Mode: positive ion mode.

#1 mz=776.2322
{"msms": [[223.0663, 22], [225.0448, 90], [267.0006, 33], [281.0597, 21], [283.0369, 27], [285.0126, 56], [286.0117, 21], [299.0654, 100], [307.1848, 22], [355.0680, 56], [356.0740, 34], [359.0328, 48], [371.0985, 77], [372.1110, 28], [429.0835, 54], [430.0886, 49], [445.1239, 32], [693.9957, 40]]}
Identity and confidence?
Likely siloxane background ion. This scan alone may not settle the call. (p = 0.93). Retention 538 s.

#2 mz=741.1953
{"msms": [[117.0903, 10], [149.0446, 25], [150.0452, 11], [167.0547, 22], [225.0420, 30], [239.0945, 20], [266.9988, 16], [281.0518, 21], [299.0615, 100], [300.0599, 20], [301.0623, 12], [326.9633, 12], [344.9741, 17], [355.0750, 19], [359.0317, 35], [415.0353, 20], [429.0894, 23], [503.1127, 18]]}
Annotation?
Fragments with one fitting formula: 149.0446 C5H9O5+. Retention 540 s.

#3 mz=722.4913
{"msms": [[147.1148, 9], [251.0475, 24, "C12H12O4P+"], [327.0788, 69, "C18H16O4P+"], [328.0794, 12], [383.1404, 41, "C22H24O4P+"], [384.1517, 8], [439.2045, 72, "C26H32O4P+"], [440.2079, 23], [495.2658, 100, "C30H40O4P+"], [496.2684, 41], [551.3181, 10], [607.3909, 38, "C38H56O4P+"], [608.4020, 14], [663.4546, 97, "C42H64O4P+ (loss of C2H5NO)"], [664.4547, 47], [665.4636, 10], [685.4380, 19], [686.4441, 6]]}
What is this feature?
Tentative composition C44H69NO5P+. (p = 0.58). Retention 545 s.

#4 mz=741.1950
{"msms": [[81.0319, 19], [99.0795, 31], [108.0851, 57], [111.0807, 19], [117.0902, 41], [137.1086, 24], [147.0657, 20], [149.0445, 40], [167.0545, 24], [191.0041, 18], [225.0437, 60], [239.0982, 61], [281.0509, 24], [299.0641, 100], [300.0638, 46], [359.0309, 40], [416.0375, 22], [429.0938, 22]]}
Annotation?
Fragments with one fitting formula: 149.0445 C5H9O5+, 111.0807 C7H11O+. Retention 541 s.

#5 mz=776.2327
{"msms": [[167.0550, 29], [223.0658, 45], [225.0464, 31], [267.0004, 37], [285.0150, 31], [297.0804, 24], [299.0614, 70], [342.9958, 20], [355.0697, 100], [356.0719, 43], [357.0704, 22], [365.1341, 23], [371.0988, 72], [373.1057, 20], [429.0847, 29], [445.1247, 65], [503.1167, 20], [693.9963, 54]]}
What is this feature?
Likely siloxane background ion. This scan alone may not settle the call. (p = 0.93). Retention 540 s.

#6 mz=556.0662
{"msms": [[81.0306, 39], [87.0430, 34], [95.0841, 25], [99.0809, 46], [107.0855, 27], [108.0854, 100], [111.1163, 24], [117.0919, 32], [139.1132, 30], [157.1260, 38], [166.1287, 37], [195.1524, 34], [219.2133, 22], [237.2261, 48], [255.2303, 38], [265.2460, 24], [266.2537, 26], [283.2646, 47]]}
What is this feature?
Fragments with one fitting formula: 111.1163 C8H15+, 107.0855 C8H11+, 99.0809 C6H11O+. Retention 538 s.

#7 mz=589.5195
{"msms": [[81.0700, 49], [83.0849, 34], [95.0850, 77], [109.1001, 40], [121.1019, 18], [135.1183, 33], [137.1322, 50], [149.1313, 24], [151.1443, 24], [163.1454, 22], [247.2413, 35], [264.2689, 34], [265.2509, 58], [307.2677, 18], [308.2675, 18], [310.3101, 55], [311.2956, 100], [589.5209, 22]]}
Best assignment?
Tentative composition C38H69O4+. Retention 537 s.

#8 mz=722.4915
{"msms": [[147.1167, 7, "C11H15+"], [251.0467, 22, "C12H12O4P+"], [262.2493, 14], [327.0785, 63, "C18H16O4P+"], [328.0782, 18], [383.1414, 30, "C22H24O4P+"], [384.1498, 6], [439.2033, 82, "C26H32O4P+"], [440.2061, 18], [495.2646, 100, "C30H40O4P+"], [496.2724, 24, "C30H41O4P+•"], [551.3309, 18], [607.3913, 43, "C38H56O4P+"], [608.3918, 14], [663.4580, 99], [664.4592, 64, "C42H65O4P+•"], [665.4644, 7], [685.4384, 18]]}
What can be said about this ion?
Tentative composition C44H69NO5P+. (p = 0.58). Retention 545 s.

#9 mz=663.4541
{"msms": [[152.0648, 9], [233.0344, 8], [251.0474, 34, "C12H12O4P+"], [304.2396, 9], [327.0791, 54, "C18H16O4P+"], [328.0763, 12], [383.1423, 32], [384.1487, 13, "C22H25O4P+•"], [385.1478, 8], [439.2036, 73, "C26H32O4P+"], [440.2081, 29], [495.2657, 53, "C30H40O4P+"], [496.2640, 12], [551.3347, 50], [552.3368, 20], [607.3909, 100, "C38H56O4P+ (loss of C4H8)"], [608.3958, 54], [663.4523, 79, "C42H64O4P+ precursor"]]}
Annotation?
Likely Tris(2,4-di-tert-butylphenyl)phosphate, CC(C)(C)c1ccc(OP(=O)(Oc2ccc(C(C)(C)C)cc2C(C)(C)C)Oc2ccc(C(C)(C)C)cc2C(C)(C)C)c(C(C)(C)C)c1 (C42H63O4P, [M+H]+). (p = 0.77). Retention 544 s.
Structure candidates for C42H63O4P [M+H]+, most likely first: Tris(2,4-di-tert-butylphenyl)phosphate, CC(C)(C)c1ccc(OP(=O)(Oc2ccc(C(C)(C)C)cc2C(C)(C)C)Oc2ccc(C(C)(C)C)cc2C(C)(C)C)c(C(C)(C)C)c1, p=77%; other, p=23%

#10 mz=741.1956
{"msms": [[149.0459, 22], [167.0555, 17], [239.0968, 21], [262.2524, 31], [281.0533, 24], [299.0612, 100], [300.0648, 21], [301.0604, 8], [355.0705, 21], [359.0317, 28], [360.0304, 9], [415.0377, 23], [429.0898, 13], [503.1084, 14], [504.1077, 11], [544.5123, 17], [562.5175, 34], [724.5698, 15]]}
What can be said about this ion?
Fragments with one fitting formula: 149.0459 C6H5N4O+. Retention 538 s.

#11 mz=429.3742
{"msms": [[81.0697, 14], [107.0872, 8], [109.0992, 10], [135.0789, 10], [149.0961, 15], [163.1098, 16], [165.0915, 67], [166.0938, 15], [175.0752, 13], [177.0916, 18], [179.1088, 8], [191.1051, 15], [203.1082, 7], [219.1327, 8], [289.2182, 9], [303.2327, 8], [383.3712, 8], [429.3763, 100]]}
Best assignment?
Formula candidates: C29H49O2+ (46% of fragment height). If C29H49O2+: main product ions: 303.2327 C20H31O2+, 177.0916 C11H13O2+, 175.0752 C11H11O2+, 165.0915 C10H13O2+, 149.0961 C10H13O+, 81.0697 C6H9+. Retention 540 s.

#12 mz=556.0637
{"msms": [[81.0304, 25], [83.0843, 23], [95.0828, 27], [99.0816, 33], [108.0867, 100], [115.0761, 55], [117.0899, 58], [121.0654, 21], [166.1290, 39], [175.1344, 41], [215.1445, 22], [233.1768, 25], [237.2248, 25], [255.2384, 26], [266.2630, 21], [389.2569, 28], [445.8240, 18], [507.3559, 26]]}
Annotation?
Tentative composition C22H18Cl2F6N3O3+. This scan alone may not settle the call. Some main peaks are unassigned, so the spectrum may be mixed. Retention 537 s.

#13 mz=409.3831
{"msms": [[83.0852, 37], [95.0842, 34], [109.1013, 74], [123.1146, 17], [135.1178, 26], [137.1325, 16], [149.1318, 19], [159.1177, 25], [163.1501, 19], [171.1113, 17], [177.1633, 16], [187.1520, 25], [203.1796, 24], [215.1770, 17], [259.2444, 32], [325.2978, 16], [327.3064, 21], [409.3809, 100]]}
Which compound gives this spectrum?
Tentative composition C30H49+. Retention 545 s.

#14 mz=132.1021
{"msms": [[83.9968, 6], [86.0960, 100, "C5H12N+ (loss of CH2O2)"], [87.0971, 14], [97.0097, 6], [98.0079, 10], [106.0139, 5], [107.0131, 6], [111.0225, 6], [115.9663, 14], [120.0278, 5], [121.9666, 10], [126.9676, 4], [132.1008, 35, "C6H14NO2+ precursor"]]}
What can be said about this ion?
C6H14NO2+; most likely C6H13NO2 as [M+H]+. No structure assigned. This scan alone may not settle the call. (p = 0.93). Retention 538 s.
Structure candidates for C6H13NO2 [M+H]+, most likely first: Leucine, CC(C)CC(N)C(=O)O, p=47%; Isoleucine, CCC(C)C(N)C(=O)O, p=6%; other, p=47%

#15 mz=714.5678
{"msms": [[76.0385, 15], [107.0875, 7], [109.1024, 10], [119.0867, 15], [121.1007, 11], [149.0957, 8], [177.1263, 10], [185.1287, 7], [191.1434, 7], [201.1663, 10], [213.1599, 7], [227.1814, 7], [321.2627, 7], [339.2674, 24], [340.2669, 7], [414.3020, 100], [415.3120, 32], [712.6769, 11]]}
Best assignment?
C44H76NO6+; most likely C44H75NO6 as [M+H]+. No structure assigned. Retention 544 s.

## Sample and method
Sample origin: Homo sapiens
MS platform: maXis
Sample: clinical group: rotavirus vaccine responder; recent antibiotic use: <1 month; extract: ethanol extraction; material: stool
Study: CMI - UVA Fecal Metabolomics 10.11.2018
